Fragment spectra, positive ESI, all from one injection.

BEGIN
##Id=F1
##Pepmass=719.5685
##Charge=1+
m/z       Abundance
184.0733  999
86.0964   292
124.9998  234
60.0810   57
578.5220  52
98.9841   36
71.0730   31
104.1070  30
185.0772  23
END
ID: Likely formula C39H79N2O7P ([M+H]+, ion C39H80N2O7P+). Retention 5.6 min.
Assigned peaks: 60.0810: C3H10N+; 86.0964: C5H12N+; 124.9998: C2H6O4P+; 184.0733: C5H15NO4P+

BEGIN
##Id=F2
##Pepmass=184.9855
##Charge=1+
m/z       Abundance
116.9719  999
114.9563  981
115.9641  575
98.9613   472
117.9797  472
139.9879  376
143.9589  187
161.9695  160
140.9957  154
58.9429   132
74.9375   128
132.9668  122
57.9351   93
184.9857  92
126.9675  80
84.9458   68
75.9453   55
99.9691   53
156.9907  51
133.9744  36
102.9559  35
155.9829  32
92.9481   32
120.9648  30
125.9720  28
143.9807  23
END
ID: Likely inorganic or metal-containing ion. Retention 5.6 min.

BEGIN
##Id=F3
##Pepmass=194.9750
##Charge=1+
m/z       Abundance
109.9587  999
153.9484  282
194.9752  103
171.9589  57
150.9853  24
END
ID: Likely inorganic or metal-containing ion. Retention 5.7 min.

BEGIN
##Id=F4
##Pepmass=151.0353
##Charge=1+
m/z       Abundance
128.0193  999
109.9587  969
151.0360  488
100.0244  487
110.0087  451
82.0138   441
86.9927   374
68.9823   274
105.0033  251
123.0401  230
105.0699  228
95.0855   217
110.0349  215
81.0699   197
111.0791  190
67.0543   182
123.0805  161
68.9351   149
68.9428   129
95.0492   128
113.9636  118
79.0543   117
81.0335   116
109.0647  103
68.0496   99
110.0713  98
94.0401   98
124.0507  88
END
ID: Likely magnesium adduct ion: MgC5H7N2O2+. This scan alone may not settle the call. Retention 5.7 min.

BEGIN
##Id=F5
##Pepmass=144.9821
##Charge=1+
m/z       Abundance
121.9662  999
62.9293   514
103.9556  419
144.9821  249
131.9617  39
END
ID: Likely inorganic or metal-containing ion. Retention 5.7 min.

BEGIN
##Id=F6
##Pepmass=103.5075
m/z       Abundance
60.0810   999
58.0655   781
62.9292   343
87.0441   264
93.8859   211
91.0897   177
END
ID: No formula scored well. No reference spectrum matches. Retention 5.7 min.

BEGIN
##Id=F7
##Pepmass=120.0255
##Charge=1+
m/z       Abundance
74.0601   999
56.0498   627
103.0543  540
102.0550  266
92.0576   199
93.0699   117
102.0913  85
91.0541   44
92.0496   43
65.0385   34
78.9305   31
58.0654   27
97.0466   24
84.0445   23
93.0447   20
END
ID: No formula scored well. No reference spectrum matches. Retention 5.7 min.

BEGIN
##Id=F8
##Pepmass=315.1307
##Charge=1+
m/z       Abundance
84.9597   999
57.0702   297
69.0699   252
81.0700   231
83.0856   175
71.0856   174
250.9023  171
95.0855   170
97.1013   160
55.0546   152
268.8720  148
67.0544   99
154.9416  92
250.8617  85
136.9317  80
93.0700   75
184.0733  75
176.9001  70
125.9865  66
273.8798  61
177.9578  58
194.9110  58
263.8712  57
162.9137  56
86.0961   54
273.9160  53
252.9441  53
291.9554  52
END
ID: Low-mass fragments fit 97.1013 C7H13+, 95.0855 C7H11+, 93.0700 C7H9+, 86.0961 C5H12N+, 83.0856 C6H11+, 81.0700 C6H9+, 71.0856 C5H11+, 69.0699 C5H9+, 67.0544 C5H7+, 57.0702 C4H9+, 55.0546 C4H7+. No formula scored well. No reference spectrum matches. Retention 5.7 min.

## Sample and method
Organism: Mus musculus
Acquired on: Q Exactive
Preparation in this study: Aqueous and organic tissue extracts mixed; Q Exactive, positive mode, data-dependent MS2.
Extract: aqueous and organic extracts mixed
Method: Q Exactive, positive mode, ddMS2
Material: oesophagus tissue
Data set: Mice GIMap Oesophagus Positive
Repository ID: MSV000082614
